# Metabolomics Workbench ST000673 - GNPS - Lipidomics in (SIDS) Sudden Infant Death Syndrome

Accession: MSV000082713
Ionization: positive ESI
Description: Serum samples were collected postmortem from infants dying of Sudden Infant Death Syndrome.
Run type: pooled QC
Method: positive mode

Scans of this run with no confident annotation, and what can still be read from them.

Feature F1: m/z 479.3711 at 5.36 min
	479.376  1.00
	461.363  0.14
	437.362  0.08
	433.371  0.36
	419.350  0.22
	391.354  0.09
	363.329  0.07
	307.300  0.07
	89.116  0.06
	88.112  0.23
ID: Mass differences fit H2O to 461.363, C2H2O to 437.362, C2H4O2 to 419.350. Fragments with one fitting formula: 88.112 C5H14N+.

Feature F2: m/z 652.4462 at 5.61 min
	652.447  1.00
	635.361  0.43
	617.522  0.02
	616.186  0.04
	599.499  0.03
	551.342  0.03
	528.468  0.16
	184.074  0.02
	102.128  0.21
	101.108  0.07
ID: Fragments with one fitting formula: 102.128 C6H16N+, 101.108 C5H13N2+.

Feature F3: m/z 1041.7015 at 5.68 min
	1041.702  0.09 (C52H101N2O18+ (precursor))
	1024.674  1.00 (C52H98NO18+)
	1006.661  0.64 (C52H96NO17+)
	862.621  0.07 (C46H88NO13+)
	844.612  0.10 (C46H86NO12+)
	682.560  0.04 (C40H76NO7+)
	538.517  0.12
	520.505  0.45
	502.496  0.04 (C34H64NO+)
	264.268  0.05 (C18H34N+)
ID: Ion C52H101N2O18+, likely [M+NH4]+ of C52H97NO18; structure open. Class: Sphingolipids. Confidence 0.98.
Structure candidates for C52H97NO18 [M+NH4]+, most likely first: 0.30 CCCCCCCCCCCCCC=CC(O)C(COC1OC(CO)C(OC2OC(CO)C(OC3OC(CO)C(O)C(O)C3O)C(O)C2O)C(O)C1O)NC(=O)CCCCCCCCCCCCCCC; 0.09 iGb3Cer d18:0/16:1, CCCCCCCCCC=CCCCCC(=O)NC(COC1OC(CO)C(OC2OC(CO)C(O)C(OC3OC(CO)C(O)C(O)C3O)C2O)C(O)C1O)C(O)CCCCCCCCCCCCCCC; 0.06 CCCCCCCCCCCCCC=CC(O)C(COC1OC(COC2OC(COC3OC(CO)C(O)C(O)C3O)C(O)C(O)C2O)C(O)C(O)C1O)NC(=O)CCCCCCCCCCCCCCC; 0.03 CCCCCCCCCCC=CCCCCCCCCCCCC(=O)NC(COC1OC(CO)C(OC2OC(CO)C(OC3OC(CO)C(O)C(O)C3O)C(O)C2O)C(O)C1O)C(O)CCCCCCC; 0.52 not listed

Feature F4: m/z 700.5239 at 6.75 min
	700.525  1.00 (C39H75NO7P+ (precursor))
	682.516  0.02
	559.508  0.20 (C37H67O3+)
	460.280  0.04 (C23H43NO6P+)
	364.260  0.35 (C18H39NO4P+)
	337.273  0.76 (C21H37O3+)
	279.268  0.03 (C19H35O+)
	266.284  0.03
ID: A weak lead: PE O-34:3, C39H74NO7P, [M+H]+. Confidence 0.58.

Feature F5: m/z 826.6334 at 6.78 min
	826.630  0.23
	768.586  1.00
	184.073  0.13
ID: Ion formula probably C45H90NNaO8P+. This ion alone may not settle the call. Confidence 0.82.

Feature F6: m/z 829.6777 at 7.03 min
	829.675  1.00 (C47H94N2O7P+ (precursor))
	811.664  0.04 (C47H92N2O6P+)
	573.432  0.01
	526.322  0.01
	184.073  0.26 (C5H15NO4P+)
ID: Ion formula probably C47H94N2O7P+. Confidence 0.64.

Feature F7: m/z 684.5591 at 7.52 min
	684.554  1.00 (C43H74NO5+ (precursor))
	667.540  0.15
	667.507  0.06
	667.467  0.07
	649.542  0.05
	649.513  0.18
	611.401  0.04
	385.275  0.12 (C25H37O3+)
	339.289  0.68 (C21H39O3+)
	311.237  0.10 (C22H31O+)
ID: Ion C43H74NO5+, likely [M+NH4]+ of C43H70O5; structure open. Class: Glycerolipids. Confidence 0.90.

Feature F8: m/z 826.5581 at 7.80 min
	826.559  1.00 (C45H81NO10P+ (precursor))
	808.669  0.30
	783.525  0.09
	768.596  0.05
	767.499  0.14
	685.607  0.07
	646.612  0.10 (C42H80NO3+)
	628.605  0.07 (C42H78NO2+)
	185.078  0.10
	184.073  0.84 (C5H15NO4P+)
ID: Ion formula probably C45H81NO10P+. Class: Glycerophospholipids. Confidence 0.70.

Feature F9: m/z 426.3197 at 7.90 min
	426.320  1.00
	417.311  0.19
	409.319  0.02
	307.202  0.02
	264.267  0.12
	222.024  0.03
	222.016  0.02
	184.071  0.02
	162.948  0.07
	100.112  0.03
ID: Mass differences fit C6H10O5 to 264.267. Fragments with one fitting formula: 100.112 C6H14N+.

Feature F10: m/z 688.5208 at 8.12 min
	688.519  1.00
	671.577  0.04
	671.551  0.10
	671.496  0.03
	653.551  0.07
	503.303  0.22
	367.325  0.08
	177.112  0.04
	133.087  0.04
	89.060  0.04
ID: Mass differences fit NH3 to 671.496. Fragments with one fitting formula: 89.060 C4H9O2+. Possible markers: 89.060 (polyethylene glycol unit).

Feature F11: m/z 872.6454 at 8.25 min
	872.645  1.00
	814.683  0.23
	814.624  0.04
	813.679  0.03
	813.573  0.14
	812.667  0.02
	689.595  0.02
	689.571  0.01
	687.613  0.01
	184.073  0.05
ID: The ion is C50H92NNaO7P+.

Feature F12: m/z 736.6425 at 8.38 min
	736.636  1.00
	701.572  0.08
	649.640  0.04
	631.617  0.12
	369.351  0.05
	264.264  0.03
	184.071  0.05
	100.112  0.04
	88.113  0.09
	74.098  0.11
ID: Fragments with one fitting formula: 100.112 C6H14N+, 88.113 C5H14N+.

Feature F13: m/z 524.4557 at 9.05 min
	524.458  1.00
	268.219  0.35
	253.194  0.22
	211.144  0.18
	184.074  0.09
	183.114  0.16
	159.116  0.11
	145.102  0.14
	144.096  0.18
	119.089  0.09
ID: Fragments with one fitting formula: 159.116 C12H15+.

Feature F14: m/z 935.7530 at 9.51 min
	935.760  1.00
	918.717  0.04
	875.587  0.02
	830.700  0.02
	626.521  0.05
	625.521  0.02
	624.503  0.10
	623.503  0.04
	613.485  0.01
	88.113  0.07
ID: Ion formula probably C59H100NO7+. What was isolated is the M+1 isotope of that ion. Confidence 0.72.

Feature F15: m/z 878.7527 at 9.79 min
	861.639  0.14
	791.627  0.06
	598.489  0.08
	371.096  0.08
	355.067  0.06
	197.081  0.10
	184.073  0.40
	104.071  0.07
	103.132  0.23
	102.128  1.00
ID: Fragments with one fitting formula: 104.071 C4H10NO2+, 102.128 C6H16N+.
